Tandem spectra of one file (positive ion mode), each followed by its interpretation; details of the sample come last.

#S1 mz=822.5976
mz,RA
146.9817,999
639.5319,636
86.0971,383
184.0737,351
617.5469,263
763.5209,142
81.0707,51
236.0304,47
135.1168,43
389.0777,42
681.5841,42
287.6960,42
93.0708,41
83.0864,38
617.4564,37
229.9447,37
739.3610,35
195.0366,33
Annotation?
Ion formula probably C45H86NNaO8P+. Elutes at 1213 s.
Peaks: 236.0304: C5H12NNaO6P+; 146.9817: C2H5NaO4P+; 135.1168: C10H15+; 93.0708: C7H9+; 86.0971: C5H12N+; 81.0707: C6H9+

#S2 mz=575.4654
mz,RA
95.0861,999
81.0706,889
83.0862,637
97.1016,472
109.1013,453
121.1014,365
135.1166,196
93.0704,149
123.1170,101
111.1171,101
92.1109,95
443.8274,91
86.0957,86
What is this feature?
Ion C34H64NaO5+, likely [M+Na]+ of C34H64O5; structure open. Class: Glycerolipids. (p = 0.76). Elutes at 1214 s.
Peaks: 135.1166: C10H15+; 123.1170: C9H15+; 121.1014: C9H13+; 111.1171: C8H15+; 109.1013: C8H13+; 97.1016: C7H13+; 95.0861: C7H11+; 93.0704: C7H9+; 83.0862: C6H11+; 81.0706: C6H9+

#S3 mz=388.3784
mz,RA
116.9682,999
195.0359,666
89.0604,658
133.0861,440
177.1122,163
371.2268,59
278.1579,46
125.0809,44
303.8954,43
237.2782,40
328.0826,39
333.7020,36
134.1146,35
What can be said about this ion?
By mass alone: 133.0861 C6H13O3+, 89.0604 C4H9O2+. Commonly read as 133.0861 (polyethylene glycol unit), 89.0604 (polyethylene glycol unit), though other structures fit. Elutes at 1214 s.

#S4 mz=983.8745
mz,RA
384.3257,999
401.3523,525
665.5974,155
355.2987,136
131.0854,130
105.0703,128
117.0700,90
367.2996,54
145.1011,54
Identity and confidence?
By mass alone: 117.0700 C9H9+, 105.0703 C8H9+. Elutes at 1214 s.

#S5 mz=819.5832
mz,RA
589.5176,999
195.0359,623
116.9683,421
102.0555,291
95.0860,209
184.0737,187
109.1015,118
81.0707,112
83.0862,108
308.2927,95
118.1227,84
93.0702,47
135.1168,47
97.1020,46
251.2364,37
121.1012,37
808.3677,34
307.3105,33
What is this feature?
By mass alone: 118.1227 C6H16NO+, 109.1015 C8H13+, 102.0555 C4H8NO2+, 95.0860 C7H11+, 83.0862 C6H11+, 81.0707 C6H9+. Elutes at 1216 s.

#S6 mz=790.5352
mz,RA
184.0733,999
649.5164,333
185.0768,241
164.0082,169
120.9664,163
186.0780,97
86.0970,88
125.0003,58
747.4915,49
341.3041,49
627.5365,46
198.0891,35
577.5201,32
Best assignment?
Ion formula probably C43H78NNaO8P+. A better scan would help confirm this. (p = 0.76). Elutes at 1217 s.
Peaks: 164.0082: C2H8NNaO4P+; 86.0970: C5H12N+

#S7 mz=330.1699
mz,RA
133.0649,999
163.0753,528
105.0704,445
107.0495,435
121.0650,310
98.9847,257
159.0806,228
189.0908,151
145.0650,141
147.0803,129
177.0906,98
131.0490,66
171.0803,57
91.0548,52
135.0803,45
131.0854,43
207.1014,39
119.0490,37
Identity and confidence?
[M+NH4]+ of C19H20O4; a weak lead is c1cc(OCC2CO2)ccc1Cc1ccc(OCC2CO2)cc1 or something close to it. Class: Benzene and substituted derivatives. (p = 0.57). Elutes at 1226 s.
Structure candidates for C19H20O4 [M+NH4]+, most likely first: 0.18 c1cc(OCC2CO2)ccc1Cc1ccc(OCC2CO2)cc1; 0.12 c1ccc(OCC2CO2)c(Cc2ccccc2OCC2CO2)c1; 0.07 c1ccc(OCC2CO2)c(Cc2ccc(OCC3CO3)cc2)c1; 0.63 none of these
Peaks: 189.0908: C12H13O2+; 171.0803: C12H11O+; 163.0753: C10H11O2+; 159.0806: C11H11O+; 147.0803: C10H11O+; 145.0650: C10H9O+; 135.0803: C9H11O+; 133.0649: C9H9O+; 131.0854: C10H11+; 131.0490: C9H7O+; 121.0650: C8H9O+; 107.0495: C7H7O+; 105.0704: C8H9+; 91.0548: C7H7+

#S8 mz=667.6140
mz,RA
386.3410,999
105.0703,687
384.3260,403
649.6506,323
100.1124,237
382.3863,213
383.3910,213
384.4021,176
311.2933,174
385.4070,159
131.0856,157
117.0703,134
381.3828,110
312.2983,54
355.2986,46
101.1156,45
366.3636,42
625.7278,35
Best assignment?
By mass alone: 131.0856 C10H11+, 117.0703 C9H9+, 105.0703 C8H9+, 100.1124 C6H14N+. Elutes at 1232 s.

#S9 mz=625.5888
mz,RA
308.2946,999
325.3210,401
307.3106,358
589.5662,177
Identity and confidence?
Composition C38H77N2O4+; not identified further. Elutes at 1233 s.

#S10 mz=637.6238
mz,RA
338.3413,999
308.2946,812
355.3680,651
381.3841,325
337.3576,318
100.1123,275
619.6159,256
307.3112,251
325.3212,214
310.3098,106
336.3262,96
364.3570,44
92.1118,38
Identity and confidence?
Ion C40H81N2O3+, likely [M+H]+ of C40H80N2O3; structure open. Elutes at 1234 s.

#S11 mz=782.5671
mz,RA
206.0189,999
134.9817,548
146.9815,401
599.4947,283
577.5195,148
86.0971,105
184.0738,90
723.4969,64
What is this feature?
Ion formula probably C42H82NNaO8P+. Class: Glycerophospholipids. (p = 0.68). Elutes at 1250 s.
Peaks: 723.4969: C39H73NaO8P+ loss of C3H9N; 206.0189: C4H10NNaO5P+; 146.9815: C2H5NaO4P+; 134.9817: CH5NaO4P+; 86.0971: C5H12N+

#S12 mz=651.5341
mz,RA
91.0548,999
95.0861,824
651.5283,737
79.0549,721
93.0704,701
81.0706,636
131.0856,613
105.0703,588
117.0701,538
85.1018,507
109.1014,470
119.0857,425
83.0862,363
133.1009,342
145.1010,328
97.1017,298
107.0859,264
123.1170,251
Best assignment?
Ranked ion formulas (unconfirmed): C43H71O4+, score 0.77. If right, neutral C43H70O4, [M+H]+. If C43H71O4+: main product ions: 145.1010 C11H13+, 133.1009 C10H13+, 131.0856 C10H11+, 123.1170 C9H15+, 119.0857 C9H11+, 117.0701 C9H9+, 109.1014 C8H13+, 107.0859 C8H11+, 105.0703 C8H9+, 97.1017 C7H13+, 95.0861 C7H11+, 93.0704 C7H9+, 91.0548 C7H7+, 85.1018 C6H13+, 83.0862 C6H11+, 81.0706 C6H9+, 79.0549 C6H7+. Elutes at 1255 s.

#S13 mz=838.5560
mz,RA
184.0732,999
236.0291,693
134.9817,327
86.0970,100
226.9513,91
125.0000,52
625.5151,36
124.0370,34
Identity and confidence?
Ion formula probably C44H82NNaO10P+. Class: Glycerophospholipids. (p = 0.83). Elutes at 1255 s.
Peaks: 134.9817: CH5NaO4P+; 86.0970: C5H12N+

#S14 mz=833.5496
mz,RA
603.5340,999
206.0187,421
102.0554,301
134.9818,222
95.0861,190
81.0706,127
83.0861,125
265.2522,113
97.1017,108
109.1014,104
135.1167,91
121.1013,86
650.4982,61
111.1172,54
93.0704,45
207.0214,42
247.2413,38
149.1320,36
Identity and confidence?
By mass alone: 121.1013 C9H13+, 111.1172 C8H15+, 109.1014 C8H13+, 102.0554 C4H8NO2+, 97.1017 C7H13+, 95.0861 C7H11+, 83.0861 C6H11+, 81.0706 C6H9+. Elutes at 1255 s.

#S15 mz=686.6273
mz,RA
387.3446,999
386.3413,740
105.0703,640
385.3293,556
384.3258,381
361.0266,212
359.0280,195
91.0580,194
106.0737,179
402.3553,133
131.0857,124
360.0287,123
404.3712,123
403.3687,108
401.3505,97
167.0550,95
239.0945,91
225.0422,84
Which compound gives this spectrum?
By mass alone: 131.0857 C10H11+, 105.0703 C8H9+. Elutes at 1258 s.

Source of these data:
Sample origin: Homo sapiens
Mass spectrometer: Exactive (Thermo Scientific)
This injection: extract: chloroform/methanol; material: hepatoma cells; treatment: untreated control; strain: HepG2
Study: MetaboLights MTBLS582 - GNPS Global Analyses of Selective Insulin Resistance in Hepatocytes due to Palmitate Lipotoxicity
